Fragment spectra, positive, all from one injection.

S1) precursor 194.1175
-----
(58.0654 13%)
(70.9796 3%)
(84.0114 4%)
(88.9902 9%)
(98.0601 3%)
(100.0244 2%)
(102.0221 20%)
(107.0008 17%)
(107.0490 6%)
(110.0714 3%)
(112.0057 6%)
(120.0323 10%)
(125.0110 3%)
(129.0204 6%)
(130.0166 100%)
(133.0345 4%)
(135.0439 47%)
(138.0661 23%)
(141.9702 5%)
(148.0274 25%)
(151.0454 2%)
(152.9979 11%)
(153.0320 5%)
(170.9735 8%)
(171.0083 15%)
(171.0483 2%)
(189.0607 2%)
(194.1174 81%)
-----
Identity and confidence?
Ion formula probably C11H16NO2+. It comes off at 0.2 min.

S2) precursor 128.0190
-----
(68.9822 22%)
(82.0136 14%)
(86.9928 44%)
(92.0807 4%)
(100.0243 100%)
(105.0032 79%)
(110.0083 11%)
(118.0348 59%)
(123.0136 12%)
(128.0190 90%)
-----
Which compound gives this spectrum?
Likely magnesium adduct ion: MgC3H6NO3+. It comes off at 0.3 min.

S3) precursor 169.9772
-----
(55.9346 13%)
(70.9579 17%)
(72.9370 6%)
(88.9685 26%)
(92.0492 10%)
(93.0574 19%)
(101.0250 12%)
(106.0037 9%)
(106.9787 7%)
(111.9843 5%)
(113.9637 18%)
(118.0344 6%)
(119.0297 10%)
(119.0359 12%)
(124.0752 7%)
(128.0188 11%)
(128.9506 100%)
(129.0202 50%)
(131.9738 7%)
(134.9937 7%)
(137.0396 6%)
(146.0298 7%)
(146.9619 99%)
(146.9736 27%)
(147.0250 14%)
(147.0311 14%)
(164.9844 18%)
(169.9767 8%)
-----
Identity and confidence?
Likely inorganic or metal-containing ion. A better scan would help confirm this. It comes off at 0.2 min.

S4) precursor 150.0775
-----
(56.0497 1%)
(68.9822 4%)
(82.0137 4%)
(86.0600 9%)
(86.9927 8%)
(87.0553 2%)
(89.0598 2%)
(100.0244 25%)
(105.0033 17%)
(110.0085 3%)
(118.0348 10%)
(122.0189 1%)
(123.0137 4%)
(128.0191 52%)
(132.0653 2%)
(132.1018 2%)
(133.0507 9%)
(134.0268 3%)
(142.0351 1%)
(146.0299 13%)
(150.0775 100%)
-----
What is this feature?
Ion formula probably C6H8N5+. Much of the strong signal is not assigned to this ion. It comes off at 0.4 min.

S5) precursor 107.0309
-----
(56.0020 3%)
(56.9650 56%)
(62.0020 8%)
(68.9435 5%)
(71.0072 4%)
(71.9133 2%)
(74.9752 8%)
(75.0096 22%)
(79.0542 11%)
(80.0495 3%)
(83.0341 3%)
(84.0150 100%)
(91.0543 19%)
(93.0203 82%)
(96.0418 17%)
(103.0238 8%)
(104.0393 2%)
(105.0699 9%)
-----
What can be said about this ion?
Formula: undetermined. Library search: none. It comes off at 0.2 min.

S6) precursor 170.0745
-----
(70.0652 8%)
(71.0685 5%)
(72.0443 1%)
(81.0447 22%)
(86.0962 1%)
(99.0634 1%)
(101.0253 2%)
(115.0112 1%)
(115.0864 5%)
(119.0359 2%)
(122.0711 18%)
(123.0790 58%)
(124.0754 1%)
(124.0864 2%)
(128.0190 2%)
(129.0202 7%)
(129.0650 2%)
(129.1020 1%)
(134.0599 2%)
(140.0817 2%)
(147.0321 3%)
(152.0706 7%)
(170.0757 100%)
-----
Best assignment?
Ion formula probably C7H12N3S+. This spectrum alone may not be enough to confirm it. It comes off at 0.3 min.
Possible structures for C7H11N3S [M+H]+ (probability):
2-methyl-5-(methylsulfanylmethyl)pyrimidin-4-amine, CSCc1cnc(C)nc1N 0.34
something else 0.66
Peaks:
70.0652 = C4H8N+
81.0447 = C4H5N2+ (C3H7NS lost)
122.0711 = C6H8N3+ (CH4S lost)
123.0790 = C6H9N3+•
170.0757 = C7H12N3S+ precursor

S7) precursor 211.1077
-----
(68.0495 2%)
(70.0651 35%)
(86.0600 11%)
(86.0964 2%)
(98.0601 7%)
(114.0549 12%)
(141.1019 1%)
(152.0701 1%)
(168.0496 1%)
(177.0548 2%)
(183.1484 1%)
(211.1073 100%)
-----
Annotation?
[M+H]+ of C10H14N2O3; a weak lead is Cyclic-Pro-hyp, O=C1C2CC(O)CN2C(=O)C2CCCN12 or something close to it. It comes off at 0.3 min.
Possible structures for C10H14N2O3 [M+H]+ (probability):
Cyclic-Pro-hyp, O=C1C2CC(O)CN2C(=O)C2CCCN12 0.59
something else 0.41
Peaks:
68.0495 = C4H6N+
70.0651 = C4H8N+
86.0600 = C4H8NO+
86.0964 = C5H12N+
98.0601 = C5H8NO+
114.0549 = C5H8NO2+ (C5H7NO lost)
211.1073 = C10H15N2O3+ precursor

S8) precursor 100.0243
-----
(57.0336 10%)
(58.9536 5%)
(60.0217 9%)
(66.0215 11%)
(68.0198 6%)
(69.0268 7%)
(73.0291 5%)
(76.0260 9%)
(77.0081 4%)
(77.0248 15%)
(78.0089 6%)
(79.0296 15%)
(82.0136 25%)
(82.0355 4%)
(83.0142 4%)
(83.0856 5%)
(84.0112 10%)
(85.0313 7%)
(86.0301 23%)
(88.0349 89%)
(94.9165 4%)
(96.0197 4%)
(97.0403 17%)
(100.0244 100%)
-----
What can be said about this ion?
Losses from the precursor: H2O to 82.0136. Formula: undetermined. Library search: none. It comes off at 0.3 min.

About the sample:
Source given for the study: community of bacterial strains
Instrument: Q Exactive Plus
Extract: ethyl acetate
Medium: marine broth
Material: bacterial culture ethyl acetate extract
Setting: sponge inner cup
Method: Q Exactive Plus, C18, positive mode
Title: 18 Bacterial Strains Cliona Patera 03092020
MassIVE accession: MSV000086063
